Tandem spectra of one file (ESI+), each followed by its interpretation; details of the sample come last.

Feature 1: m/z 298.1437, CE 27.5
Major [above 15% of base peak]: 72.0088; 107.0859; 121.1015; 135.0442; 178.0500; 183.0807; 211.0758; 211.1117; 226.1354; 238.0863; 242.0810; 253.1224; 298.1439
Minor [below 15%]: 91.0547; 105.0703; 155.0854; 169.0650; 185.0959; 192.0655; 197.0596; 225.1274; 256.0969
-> C18H20NO3+; most likely C18H19NO3 as [M+H]+. No structure assigned. (p = 0.89).
Peak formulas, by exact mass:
298.1439 = C18H20NO3+ (precursor)
256.0969 = C15H14NO3+ (loss of C3H6)
253.1224 = C17H17O2+ (loss of CH3NO)
242.0810 = C14H12NO3+ (loss of C4H8)
238.0863 = C15H12NO2+ (loss of C3H8O)
226.1354 = C16H18O+•
225.1274 = C16H17O+ (loss of C2H3NO2)
211.1117 = C15H15O+ (loss of C3H5NO2)
211.0758 = C14H11O2+ (loss of C4H9NO)
197.0596 = C13H9O2+
192.0655 = C10H10NO3+
185.0959 = C13H13O+
183.0807 = C13H11O+
178.0500 = C9H8NO3+
169.0650 = C12H9O+
155.0854 = C12H11+
135.0442 = C8H7O2+
121.1015 = C9H13+
107.0859 = C8H11+
105.0703 = C8H9+
91.0547 = C7H7+
72.0088 = C2H2NO2+

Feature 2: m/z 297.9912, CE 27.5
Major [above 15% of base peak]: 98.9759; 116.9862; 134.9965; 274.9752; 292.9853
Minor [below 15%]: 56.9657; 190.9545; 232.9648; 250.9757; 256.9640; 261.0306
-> Likely inorganic or metal-containing ion. (p = 0.80).

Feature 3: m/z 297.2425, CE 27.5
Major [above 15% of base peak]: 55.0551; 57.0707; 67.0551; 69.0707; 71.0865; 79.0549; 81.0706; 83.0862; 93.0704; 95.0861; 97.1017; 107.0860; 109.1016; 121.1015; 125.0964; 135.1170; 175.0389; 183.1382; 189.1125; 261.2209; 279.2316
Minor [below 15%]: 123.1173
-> Tentatively the lipid FA 18:1;O2 (C18H34O4, [M+H-H2O]+). (p = 0.53).
Peak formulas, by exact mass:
279.2316 = C18H31O2+ (loss of H2O)
261.2209 = C18H29O+ (loss of 2 H2O)
183.1382 = C11H19O2+
135.1170 = C10H15+
125.0964 = C8H13O+
123.1173 = C9H15+
121.1015 = C9H13+
109.1016 = C8H13+
107.0860 = C8H11+
97.1017 = C7H13+
95.0861 = C7H11+
93.0704 = C7H9+
83.0862 = C6H11+
81.0706 = C6H9+
79.0549 = C6H7+
71.0865 = C5H11+
69.0707 = C5H9+
67.0551 = C5H7+
57.0707 = C4H9+
55.0551 = C4H7+

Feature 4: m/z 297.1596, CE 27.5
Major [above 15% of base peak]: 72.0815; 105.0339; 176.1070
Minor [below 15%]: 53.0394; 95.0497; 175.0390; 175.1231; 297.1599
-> [M+H]+ of C18H20N2O2; best candidate, uncertain: N-(4-benzamidobutyl)benzamide, O=C(NCCCCNC(=O)c1ccccc1)c1ccccc1. (p = 0.66).
Peak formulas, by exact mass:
297.1599 = C18H21N2O2+ (precursor)
176.1070 = C11H14NO+
175.1231 = C11H15N2+
105.0339 = C7H5O+
95.0497 = C6H7O+
72.0815 = C4H10N+
Structure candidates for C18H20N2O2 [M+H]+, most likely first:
N-(4-benzamidobutyl)benzamide, O=C(NCCCCNC(=O)c1ccccc1)c1ccccc1 0.66
other 0.34

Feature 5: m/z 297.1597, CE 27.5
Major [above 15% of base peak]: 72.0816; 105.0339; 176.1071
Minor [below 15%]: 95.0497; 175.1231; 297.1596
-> [M+H]+ of C18H20N2O2; best candidate, uncertain: N-(4-benzamidobutyl)benzamide, O=C(NCCCCNC(=O)c1ccccc1)c1ccccc1. (p = 0.66).
Peak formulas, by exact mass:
297.1596 = C18H21N2O2+ (precursor)
176.1071 = C11H14NO+
175.1231 = C11H15N2+
105.0339 = C7H5O+
95.0497 = C6H7O+
72.0816 = C4H10N+
Structure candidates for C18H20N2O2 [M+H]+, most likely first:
N-(4-benzamidobutyl)benzamide, O=C(NCCCCNC(=O)c1ccccc1)c1ccccc1 0.66
other 0.34

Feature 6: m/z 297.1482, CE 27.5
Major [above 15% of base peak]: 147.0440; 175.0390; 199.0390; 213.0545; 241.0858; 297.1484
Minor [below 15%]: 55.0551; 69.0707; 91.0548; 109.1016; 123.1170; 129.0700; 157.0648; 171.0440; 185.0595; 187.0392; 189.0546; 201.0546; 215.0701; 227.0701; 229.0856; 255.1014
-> C19H21O3+; most likely C19H20O3 as [M+H]+. No structure assigned. (p = 0.88).
Peak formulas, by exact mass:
297.1484 = C19H21O3+ (precursor)
255.1014 = C16H15O3+ (loss of C3H6)
241.0858 = C15H13O3+ (loss of C4H8)
229.0856 = C14H13O3+ (loss of C5H8)
227.0701 = C14H11O3+ (loss of C5H10)
215.0701 = C13H11O3+ (loss of C6H10)
213.0545 = C13H9O3+ (loss of C6H12)
201.0546 = C12H9O3+ (loss of C7H12)
199.0390 = C12H7O3+ (loss of C7H14)
189.0546 = C11H9O3+
187.0392 = C11H7O3+
185.0595 = C12H9O2+
175.0390 = C10H7O3+
171.0440 = C11H7O2+
157.0648 = C11H9O+
147.0440 = C9H7O2+
129.0700 = C10H9+
123.1170 = C9H15+
109.1016 = C8H13+
91.0548 = C7H7+
69.0707 = C5H9+
55.0551 = C4H7+

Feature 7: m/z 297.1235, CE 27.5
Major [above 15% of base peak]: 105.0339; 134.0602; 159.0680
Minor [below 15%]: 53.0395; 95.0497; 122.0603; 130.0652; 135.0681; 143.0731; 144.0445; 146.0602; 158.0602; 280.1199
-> C17H17N2O3+; most likely C17H16N2O3 as [M+H]+. No structure assigned. (p = 0.87).
Peak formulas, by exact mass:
159.0680 = C10H9NO+•
158.0602 = C10H8NO+
146.0602 = C9H8NO+
144.0445 = C9H6NO+
134.0602 = C8H8NO+
130.0652 = C9H8N+
105.0339 = C7H5O+
95.0497 = C6H7O+
53.0395 = C4H5+

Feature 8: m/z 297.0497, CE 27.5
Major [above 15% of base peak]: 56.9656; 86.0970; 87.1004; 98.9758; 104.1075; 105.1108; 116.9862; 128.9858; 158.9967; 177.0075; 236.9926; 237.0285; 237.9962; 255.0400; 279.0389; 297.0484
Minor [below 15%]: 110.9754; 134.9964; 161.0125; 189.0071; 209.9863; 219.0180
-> Likely calcium adduct ion: CaC9H16NO6Na+. (p = 0.61).

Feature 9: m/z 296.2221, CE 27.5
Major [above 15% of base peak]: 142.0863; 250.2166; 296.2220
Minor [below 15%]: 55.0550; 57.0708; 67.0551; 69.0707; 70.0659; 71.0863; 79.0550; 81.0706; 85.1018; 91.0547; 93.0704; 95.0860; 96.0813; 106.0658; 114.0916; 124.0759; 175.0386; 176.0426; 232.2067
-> C17H30NO3+; most likely C17H29NO3 as [M+H]+. No structure assigned. (p = 0.75).
Peak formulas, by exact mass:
296.2220 = C17H30NO3+ (precursor)
250.2166 = C16H28NO+ (loss of CH2O2)
232.2067 = C16H26N+ (loss of CH2O2 + H2O)
142.0863 = C7H12NO2+
124.0759 = C7H10NO+
114.0916 = C6H12NO+
106.0658 = C7H8N+
96.0813 = C6H10N+
95.0860 = C7H11+
85.1018 = C6H13+
81.0706 = C6H9+
79.0550 = C6H7+
71.0863 = C5H11+
70.0659 = C4H8N+
69.0707 = C5H9+
67.0551 = C5H7+
57.0708 = C4H9+
55.0550 = C4H7+

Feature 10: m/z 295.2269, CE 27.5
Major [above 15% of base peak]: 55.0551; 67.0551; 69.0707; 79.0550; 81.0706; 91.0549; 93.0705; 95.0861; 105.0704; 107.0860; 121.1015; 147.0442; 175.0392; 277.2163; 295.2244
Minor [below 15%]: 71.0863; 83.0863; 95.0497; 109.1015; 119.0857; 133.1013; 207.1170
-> The ion is C18H31O3+. (p = 1.00).
Peak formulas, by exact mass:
295.2244 = C18H31O3+ (precursor)
277.2163 = C18H29O2+ (loss of H2O)
133.1013 = C10H13+
121.1015 = C9H13+
119.0857 = C9H11+
109.1015 = C8H13+
107.0860 = C8H11+
105.0704 = C8H9+
95.0861 = C7H11+
95.0497 = C6H7O+
93.0705 = C7H9+
91.0549 = C7H7+
83.0863 = C6H11+
81.0706 = C6H9+
79.0550 = C6H7+
71.0863 = C5H11+
69.0707 = C5H9+
67.0551 = C5H7+
55.0551 = C4H7+

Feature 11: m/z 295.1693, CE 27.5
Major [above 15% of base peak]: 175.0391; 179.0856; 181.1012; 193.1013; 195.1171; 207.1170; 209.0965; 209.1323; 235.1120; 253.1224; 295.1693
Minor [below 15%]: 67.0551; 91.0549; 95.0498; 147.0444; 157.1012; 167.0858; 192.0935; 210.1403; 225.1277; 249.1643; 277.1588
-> Best ion formula, uncertain: C20H23O2+. (p = 0.86).
Peak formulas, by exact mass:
295.1693 = C20H23O2+ (precursor)
277.1588 = C20H21O+ (loss of H2O)
253.1224 = C17H17O2+ (loss of C3H6)
249.1643 = C19H21+ (loss of CH2O2)
235.1120 = C17H15O+ (loss of C3H8O)
225.1277 = C16H17O+ (loss of C4H6O)
210.1403 = C16H18+•
209.1323 = C16H17+ (loss of C4H6O2)
209.0965 = C15H13O+ (loss of C5H10O)
207.1170 = C16H15+ (loss of C4H8O2)
195.1171 = C15H15+
193.1013 = C15H13+
192.0935 = C15H12+•
181.1012 = C14H13+
179.0856 = C14H11+
167.0858 = C13H11+
157.1012 = C12H13+
147.0444 = C9H7O2+
95.0498 = C6H7O+
91.0549 = C7H7+
67.0551 = C5H7+

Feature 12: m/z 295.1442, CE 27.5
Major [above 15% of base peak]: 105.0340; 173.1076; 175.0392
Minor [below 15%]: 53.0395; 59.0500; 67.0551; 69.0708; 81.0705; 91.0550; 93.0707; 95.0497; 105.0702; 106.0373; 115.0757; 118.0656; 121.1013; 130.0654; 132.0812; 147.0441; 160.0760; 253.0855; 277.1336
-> C18H19N2O2+; most likely C18H18N2O2 as [M+H]+. No structure assigned. (p = 0.83).
Peak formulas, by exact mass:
277.1336 = C18H17N2O+ (loss of H2O)
173.1076 = C11H13N2+
160.0760 = C10H10NO+
147.0441 = C9H7O2+
132.0812 = C9H10N+
130.0654 = C9H8N+
121.1013 = C9H13+
115.0757 = C6H11O2+
105.0340 = C7H5O+
95.0497 = C6H7O+
93.0707 = C7H9+
91.0550 = C7H7+
81.0705 = C6H9+
59.0500 = C3H7O+
53.0395 = C4H5+

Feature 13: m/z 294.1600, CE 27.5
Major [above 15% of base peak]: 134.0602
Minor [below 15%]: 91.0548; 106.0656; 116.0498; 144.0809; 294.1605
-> Likely N-[2-(1H-indol-3-yl)ethyl]-2-(methylamino)benzamide, CNc1ccccc1C(=O)NCCc1c[nH]c2ccccc12 (C18H19N3O, [M+H]+). (p = 0.80).
Peak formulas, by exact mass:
294.1605 = C18H20N3O+ (precursor)
134.0602 = C8H8NO+ (*C(=O)c1ccccc1NC)
116.0498 = C8H6N+ (*c1c[nH]c2ccccc12)
106.0656 = C7H8N+ (*c1ccccc1NC)
91.0548 = C7H7+
Structure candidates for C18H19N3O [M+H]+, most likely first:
N-[2-(1H-indol-3-yl)ethyl]-2-(methylamino)benzamide, CNc1ccccc1C(=O)NCCc1c[nH]c2ccccc12 0.80
other 0.20

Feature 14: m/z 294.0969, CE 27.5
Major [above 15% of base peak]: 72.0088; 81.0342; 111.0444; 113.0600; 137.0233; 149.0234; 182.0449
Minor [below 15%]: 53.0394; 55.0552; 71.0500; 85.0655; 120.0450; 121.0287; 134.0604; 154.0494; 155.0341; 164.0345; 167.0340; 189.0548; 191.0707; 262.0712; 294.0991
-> C14H16NO6+; most likely C14H15NO6 as [M+H]+. No structure assigned. (p = 0.74).
Peak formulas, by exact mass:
294.0991 = C14H16NO6+ (precursor)
191.0707 = C11H11O3+
189.0548 = C11H9O3+
182.0449 = C8H8NO4+
167.0340 = C8H7O4+
164.0345 = C8H6NO3+
154.0494 = C7H8NO3+
149.0234 = C8H5O3+
137.0233 = C7H5O3+
134.0604 = C8H8NO+
121.0287 = C7H5O2+
113.0600 = C6H9O2+
111.0444 = C6H7O2+
85.0655 = C5H9O+
81.0342 = C5H5O+
72.0088 = C2H2NO2+
71.0500 = C4H7O+
55.0552 = C4H7+
53.0394 = C4H5+

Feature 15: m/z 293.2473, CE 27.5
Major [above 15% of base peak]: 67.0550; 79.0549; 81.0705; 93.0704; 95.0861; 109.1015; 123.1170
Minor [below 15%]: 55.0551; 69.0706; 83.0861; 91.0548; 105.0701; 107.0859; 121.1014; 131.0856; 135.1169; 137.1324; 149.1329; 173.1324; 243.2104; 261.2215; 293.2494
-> Tentatively the lipid FA 18:3 methyl ester (C19H32O2, [M+H]+). (p = 0.59).
Peak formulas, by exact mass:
293.2494 = C19H33O2+ (precursor)
261.2215 = C18H29O+ (loss of CH4O)
243.2104 = C18H27+ (loss of CH6O2)
149.1329 = C11H17+
137.1324 = C10H17+
135.1169 = C10H15+
131.0856 = C10H11+
123.1170 = C9H15+
121.1014 = C9H13+
109.1015 = C8H13+
107.0859 = C8H11+
105.0701 = C8H9+
95.0861 = C7H11+
93.0704 = C7H9+
91.0548 = C7H7+
83.0861 = C6H11+
81.0705 = C6H9+
79.0549 = C6H7+
69.0706 = C5H9+
67.0550 = C5H7+
55.0551 = C4H7+

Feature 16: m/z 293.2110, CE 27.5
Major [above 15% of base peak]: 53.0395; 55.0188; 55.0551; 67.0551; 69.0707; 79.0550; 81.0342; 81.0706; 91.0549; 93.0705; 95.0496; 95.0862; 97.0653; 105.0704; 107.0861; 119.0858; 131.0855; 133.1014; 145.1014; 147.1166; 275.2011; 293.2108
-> C18H29O3+; most likely C18H28O3 as [M+H]+. No structure assigned. (p = 0.80).
Peak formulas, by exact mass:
293.2108 = C18H29O3+ (precursor)
275.2011 = C18H27O2+ (loss of H2O)
147.1166 = C11H15+
145.1014 = C11H13+
133.1014 = C10H13+
131.0855 = C10H11+
119.0858 = C9H11+
107.0861 = C8H11+
105.0704 = C8H9+
97.0653 = C6H9O+
95.0862 = C7H11+
95.0496 = C6H7O+
93.0705 = C7H9+
91.0549 = C7H7+
81.0706 = C6H9+
81.0342 = C5H5O+
79.0550 = C6H7+
69.0707 = C5H9+
67.0551 = C5H7+
55.0551 = C4H7+
55.0188 = C3H3O+
53.0395 = C4H5+

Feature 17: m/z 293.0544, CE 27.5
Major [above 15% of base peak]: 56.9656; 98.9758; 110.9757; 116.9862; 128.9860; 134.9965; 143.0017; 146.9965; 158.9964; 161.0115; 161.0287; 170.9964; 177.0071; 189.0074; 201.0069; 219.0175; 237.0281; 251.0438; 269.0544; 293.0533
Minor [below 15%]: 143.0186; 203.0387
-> Likely calcium adduct ion: CaC9H17O8+. (p = 0.69).

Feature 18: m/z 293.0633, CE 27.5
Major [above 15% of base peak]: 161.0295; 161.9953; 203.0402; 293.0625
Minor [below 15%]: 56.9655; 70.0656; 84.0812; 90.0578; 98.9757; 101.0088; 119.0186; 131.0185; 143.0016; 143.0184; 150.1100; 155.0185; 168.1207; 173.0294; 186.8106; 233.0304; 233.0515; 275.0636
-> Fragments with one fitting formula: 84.0812 C5H10N+, 70.0656 C4H8N+.

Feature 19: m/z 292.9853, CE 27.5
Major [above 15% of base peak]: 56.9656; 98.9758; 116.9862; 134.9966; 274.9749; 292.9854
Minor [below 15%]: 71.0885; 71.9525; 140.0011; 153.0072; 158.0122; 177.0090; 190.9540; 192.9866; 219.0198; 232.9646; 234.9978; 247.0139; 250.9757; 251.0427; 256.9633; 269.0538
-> Likely inorganic or metal-containing ion. (p = 0.80).

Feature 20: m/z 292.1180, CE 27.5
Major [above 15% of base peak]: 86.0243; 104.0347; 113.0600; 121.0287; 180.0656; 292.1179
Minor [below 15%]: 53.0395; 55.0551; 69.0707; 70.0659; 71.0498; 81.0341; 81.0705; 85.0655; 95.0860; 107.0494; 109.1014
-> C15H18NO5+; most likely C15H17NO5 as [M+H]+. No structure assigned. (p = 0.72).
Peak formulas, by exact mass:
292.1179 = C15H18NO5+ (precursor)
180.0656 = C9H10NO3+
121.0287 = C7H5O2+
113.0600 = C6H9O2+
104.0347 = C3H6NO3+
86.0243 = C3H4NO2+
85.0655 = C5H9O+
81.0705 = C6H9+
81.0341 = C5H5O+
71.0498 = C4H7O+
70.0659 = C4H8N+
55.0551 = C4H7+
53.0395 = C4H5+
Structure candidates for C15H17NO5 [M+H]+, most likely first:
CON=CC(=O)c1ccc(OCC=C(C)C(=O)OC)cc1 0.46
other 0.54

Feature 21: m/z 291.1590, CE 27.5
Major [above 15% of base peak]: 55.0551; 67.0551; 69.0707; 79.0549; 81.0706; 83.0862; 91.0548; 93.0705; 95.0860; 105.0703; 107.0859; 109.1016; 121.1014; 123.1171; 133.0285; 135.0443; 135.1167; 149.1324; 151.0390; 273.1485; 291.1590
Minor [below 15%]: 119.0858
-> C17H23O4+; most likely C17H22O4 as [M+H]+. No structure assigned. (p = 0.72).
Peak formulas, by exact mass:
291.1590 = C17H23O4+ (precursor)
273.1485 = C17H21O3+ (loss of H2O)
151.0390 = C8H7O3+
149.1324 = C11H17+
135.1167 = C10H15+
135.0443 = C8H7O2+
133.0285 = C8H5O2+
123.1171 = C9H15+
121.1014 = C9H13+
119.0858 = C9H11+
109.1016 = C8H13+
107.0859 = C8H11+
105.0703 = C8H9+
95.0860 = C7H11+
93.0705 = C7H9+
91.0548 = C7H7+
83.0862 = C6H11+
81.0706 = C6H9+
79.0549 = C6H7+
69.0707 = C5H9+
67.0551 = C5H7+
55.0551 = C4H7+

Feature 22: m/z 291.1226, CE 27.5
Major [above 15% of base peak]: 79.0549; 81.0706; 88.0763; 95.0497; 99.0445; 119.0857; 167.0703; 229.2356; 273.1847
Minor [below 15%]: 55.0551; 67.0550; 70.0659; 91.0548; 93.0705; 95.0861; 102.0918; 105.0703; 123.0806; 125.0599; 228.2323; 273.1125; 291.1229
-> Neutral losses: H2O to 273.1125. Fragments with one fitting formula: 125.0599 C7H9O2+, 123.0806 C8H11O+, 119.0857 C9H11+, 105.0703 C8H9+, 102.0918 C5H12NO+, 99.0445 C5H7O2+, 95.0861 C7H11+, 95.0497 C6H7O+, 93.0705 C7H9+, 91.0548 C7H7+, 88.0763 C4H10NO+.

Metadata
Species named by the depositors: Citrus trifoliata
MS platform: Q Exactive
Data set: Reference metabolome of Citrus trifoliata, several tissues, redundant spectra removed
